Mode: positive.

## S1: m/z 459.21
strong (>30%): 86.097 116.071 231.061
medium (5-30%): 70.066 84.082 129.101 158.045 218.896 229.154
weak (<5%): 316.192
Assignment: Small ions: 116.071 C5H10NO2+, 86.097 C5H12N+, 84.082 C5H10N+, 70.066 C4H8N+. Often a marker: 86.097 (leucine or isoleucine immonium), 70.066 (proline immonium); isomers are possible. No formula scored well. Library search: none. It comes off at 14.0 min.

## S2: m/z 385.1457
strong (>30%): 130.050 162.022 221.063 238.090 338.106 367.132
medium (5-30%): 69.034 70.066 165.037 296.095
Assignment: Small ions: 70.066 C4H8N+. Often a marker: 70.066 (proline immonium); isomers are possible. No formula scored well. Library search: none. It comes off at 14.2 min.

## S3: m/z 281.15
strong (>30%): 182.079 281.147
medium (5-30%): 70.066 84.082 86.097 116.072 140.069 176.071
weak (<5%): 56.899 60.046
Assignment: Small ions: 116.072 C5H10NO2+, 86.097 C5H12N+, 84.082 C5H10N+, 70.066 C4H8N+. Often a marker: 70.066 (proline immonium); isomers are possible. No formula scored well. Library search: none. It comes off at 14.2 min.

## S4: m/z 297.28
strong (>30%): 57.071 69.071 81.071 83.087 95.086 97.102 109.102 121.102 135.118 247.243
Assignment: Small ions: 109.102 C8H13+, 97.102 C7H13+, 95.086 C7H11+, 83.087 C6H11+, 81.071 C6H9+, 69.071 C5H9+, 57.071 C4H9+. No formula scored well. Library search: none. It comes off at 14.0 min.

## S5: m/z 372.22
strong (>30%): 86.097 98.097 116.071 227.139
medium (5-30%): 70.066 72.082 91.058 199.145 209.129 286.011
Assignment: Small ions: 116.071 C5H10NO2+, 98.097 C6H12N+, 86.097 C5H12N+, 72.082 C4H10N+, 70.066 C4H8N+. Often a marker: 86.097 (leucine or isoleucine immonium), 70.066 (proline immonium); isomers are possible. No formula scored well. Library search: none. It comes off at 14.2 min.

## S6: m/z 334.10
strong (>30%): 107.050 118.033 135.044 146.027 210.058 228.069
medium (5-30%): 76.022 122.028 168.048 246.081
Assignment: No formula scored well. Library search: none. It comes off at 13.9 min.

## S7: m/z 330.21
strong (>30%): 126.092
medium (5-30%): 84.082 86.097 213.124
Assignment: Small ions: 86.097 C5H12N+, 84.082 C5H10N+. No formula scored well. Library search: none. It comes off at 14.4 min.

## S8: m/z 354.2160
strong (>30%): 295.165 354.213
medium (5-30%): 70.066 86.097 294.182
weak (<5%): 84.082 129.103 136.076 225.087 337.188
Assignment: Small ions: 86.097 C5H12N+, 84.082 C5H10N+, 70.066 C4H8N+. Often a marker: 70.066 (proline immonium); isomers are possible. No formula scored well. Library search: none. It comes off at 14.4 min.

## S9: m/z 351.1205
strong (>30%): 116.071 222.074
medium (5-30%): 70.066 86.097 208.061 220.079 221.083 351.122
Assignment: Small ions: 116.071 C5H10NO2+, 86.097 C5H12N+, 70.066 C4H8N+. Often a marker: 70.066 (proline immonium); isomers are possible. No formula scored well. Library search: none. It comes off at 14.3 min.

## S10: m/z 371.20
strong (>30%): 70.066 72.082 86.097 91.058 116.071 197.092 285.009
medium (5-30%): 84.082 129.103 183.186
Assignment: Small ions: 116.071 C5H10NO2+, 86.097 C5H12N+, 84.082 C5H10N+, 72.082 C4H10N+, 70.066 C4H8N+. Often a marker: 86.097 (leucine or isoleucine immonium), 84.082 (lysine or pipecolate immonium), 70.066 (proline immonium); isomers are possible. No formula scored well. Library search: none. It comes off at 14.1 min.

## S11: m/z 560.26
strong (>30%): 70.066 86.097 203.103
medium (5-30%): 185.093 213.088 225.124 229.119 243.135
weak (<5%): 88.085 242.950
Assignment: Small ions: 86.097 C5H12N+, 70.066 C4H8N+. Often a marker: 86.097 (leucine or isoleucine immonium), 70.066 (proline immonium); isomers are possible. No formula scored well. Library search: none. It comes off at 14.2 min.

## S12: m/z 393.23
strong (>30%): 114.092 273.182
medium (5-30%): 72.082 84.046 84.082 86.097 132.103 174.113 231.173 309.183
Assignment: Small ions: 86.097 C5H12N+, 84.082 C5H10N+, 84.046 C4H6NO+, 72.082 C4H10N+. No formula scored well. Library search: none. It comes off at 14.2 min.

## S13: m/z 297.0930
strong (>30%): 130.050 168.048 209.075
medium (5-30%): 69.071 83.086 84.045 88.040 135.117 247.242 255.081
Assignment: Small ions: 88.040 C3H6NO2+, 84.045 C4H6NO+, 83.086 C6H11+, 69.071 C5H9+. Often a marker: 84.045 (glutamate or glutamine fragment); isomers are possible. No formula scored well. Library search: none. It comes off at 13.9 min.

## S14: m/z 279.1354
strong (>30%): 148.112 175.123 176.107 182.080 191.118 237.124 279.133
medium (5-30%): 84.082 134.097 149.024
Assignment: Small ions: 84.082 C5H10N+. Often a marker: 84.082 (lysine or pipecolate immonium); isomers are possible. No formula scored well. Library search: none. It comes off at 14.4 min.

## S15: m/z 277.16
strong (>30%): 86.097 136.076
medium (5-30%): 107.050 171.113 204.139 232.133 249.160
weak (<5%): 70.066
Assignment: Small ions: 86.097 C5H12N+. Often a marker: 86.097 (leucine or isoleucine immonium); isomers are possible. No formula scored well. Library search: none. It comes off at 14.5 min.

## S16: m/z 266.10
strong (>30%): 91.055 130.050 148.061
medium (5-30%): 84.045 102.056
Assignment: Small ions: 102.056 C4H8NO2+, 91.055 C7H7+, 84.045 C4H6NO+. Often a marker: 91.055 (benzyl or tropylium), 84.045 (glutamate or glutamine fragment); isomers are possible. No formula scored well. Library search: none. It comes off at 13.9 min.

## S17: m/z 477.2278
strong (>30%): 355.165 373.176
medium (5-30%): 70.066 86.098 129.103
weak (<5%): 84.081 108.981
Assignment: Small ions: 86.098 C5H12N+, 70.066 C4H8N+. No formula scored well. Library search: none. It comes off at 14.0 min.

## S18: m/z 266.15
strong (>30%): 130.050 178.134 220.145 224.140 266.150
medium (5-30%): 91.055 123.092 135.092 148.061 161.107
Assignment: Small ions: 91.055 C7H7+. Often a marker: 91.055 (benzyl or tropylium); isomers are possible. No formula scored well. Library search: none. It comes off at 14.0 min.

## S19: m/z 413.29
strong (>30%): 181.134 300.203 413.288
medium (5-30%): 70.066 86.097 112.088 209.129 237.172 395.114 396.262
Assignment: Small ions: 86.097 C5H12N+, 70.066 C4H8N+. Often a marker: 86.097 (leucine or isoleucine immonium), 70.066 (proline immonium); isomers are possible. No formula scored well. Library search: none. It comes off at 14.1 min.

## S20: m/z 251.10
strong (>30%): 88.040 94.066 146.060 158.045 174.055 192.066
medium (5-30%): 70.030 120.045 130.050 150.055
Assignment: Small ions: 94.066 C6H8N+, 88.040 C3H6NO2+, 70.030 C3H4NO+. No formula scored well. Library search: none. It comes off at 14.0 min.

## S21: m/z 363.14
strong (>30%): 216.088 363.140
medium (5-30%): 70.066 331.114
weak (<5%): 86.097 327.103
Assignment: Small ions: 70.066 C4H8N+. No formula scored well. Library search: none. It comes off at 14.3 min.

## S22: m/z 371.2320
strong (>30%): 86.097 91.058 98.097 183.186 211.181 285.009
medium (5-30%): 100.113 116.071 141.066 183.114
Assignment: Small ions: 116.071 C5H10NO2+, 100.113 C6H14N+, 98.097 C6H12N+, 86.097 C5H12N+. Often a marker: 86.097 (leucine or isoleucine immonium); isomers are possible. No formula scored well. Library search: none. It comes off at 14.2 min.

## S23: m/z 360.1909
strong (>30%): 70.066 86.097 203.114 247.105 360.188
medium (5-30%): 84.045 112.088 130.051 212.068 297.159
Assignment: Small ions: 86.097 C5H12N+, 84.045 C4H6NO+, 70.066 C4H8N+. Often a marker: 86.097 (leucine or isoleucine immonium), 84.045 (glutamate or glutamine fragment), 70.066 (proline immonium); isomers are possible. No formula scored well. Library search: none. It comes off at 13.9 min.

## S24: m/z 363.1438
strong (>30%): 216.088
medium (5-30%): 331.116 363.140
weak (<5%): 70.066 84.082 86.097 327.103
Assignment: No formula scored well. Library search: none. It comes off at 14.3 min.

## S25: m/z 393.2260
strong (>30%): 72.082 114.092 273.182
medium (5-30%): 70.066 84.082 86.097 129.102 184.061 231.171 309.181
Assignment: Small ions: 86.097 C5H12N+, 84.082 C5H10N+, 72.082 C4H10N+, 70.066 C4H8N+. Often a marker: 86.097 (leucine or isoleucine immonium), 70.066 (proline immonium); isomers are possible. No formula scored well. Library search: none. It comes off at 14.3 min.

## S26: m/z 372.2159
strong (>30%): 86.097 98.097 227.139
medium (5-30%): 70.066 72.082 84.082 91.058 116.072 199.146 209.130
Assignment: Small ions: 116.072 C5H10NO2+, 98.097 C6H12N+, 86.097 C5H12N+, 84.082 C5H10N+, 72.082 C4H10N+, 70.066 C4H8N+. Often a marker: 86.097 (leucine or isoleucine immonium); isomers are possible. No formula scored well. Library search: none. It comes off at 14.1 min.

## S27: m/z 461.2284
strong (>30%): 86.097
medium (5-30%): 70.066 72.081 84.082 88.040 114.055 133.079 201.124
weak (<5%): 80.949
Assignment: Small ions: 88.040 C3H6NO2+, 86.097 C5H12N+, 84.082 C5H10N+, 72.081 C4H10N+, 70.066 C4H8N+. Often a marker: 86.097 (leucine or isoleucine immonium); isomers are possible. No formula scored well. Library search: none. It comes off at 14.3 min.

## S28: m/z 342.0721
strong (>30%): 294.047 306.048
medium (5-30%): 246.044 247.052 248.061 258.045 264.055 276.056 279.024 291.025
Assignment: No formula scored well. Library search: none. It comes off at 14.0 min.

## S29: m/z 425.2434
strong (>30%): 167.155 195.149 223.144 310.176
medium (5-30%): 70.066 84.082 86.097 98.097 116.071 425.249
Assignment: Small ions: 116.071 C5H10NO2+, 98.097 C6H12N+, 86.097 C5H12N+, 84.082 C5H10N+, 70.066 C4H8N+. Often a marker: 70.066 (proline immonium); isomers are possible. No formula scored well. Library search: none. It comes off at 14.0 min.

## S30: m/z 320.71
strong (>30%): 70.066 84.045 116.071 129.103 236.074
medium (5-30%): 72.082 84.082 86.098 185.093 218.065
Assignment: Small ions: 116.071 C5H10NO2+, 86.098 C5H12N+, 84.082 C5H10N+, 84.045 C4H6NO+, 72.082 C4H10N+, 70.066 C4H8N+. Often a marker: 86.098 (leucine or isoleucine immonium), 84.082 (lysine or pipecolate immonium), 84.045 (glutamate or glutamine fragment); isomers are possible. No formula scored well. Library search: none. It comes off at 13.9 min.

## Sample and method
Organism: Streptomyces coelicolor
MS platform: Diones UltiMate 3000
Preparation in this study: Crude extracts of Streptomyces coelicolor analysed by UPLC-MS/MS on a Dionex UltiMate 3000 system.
Data set: Streptomyces data August 2019
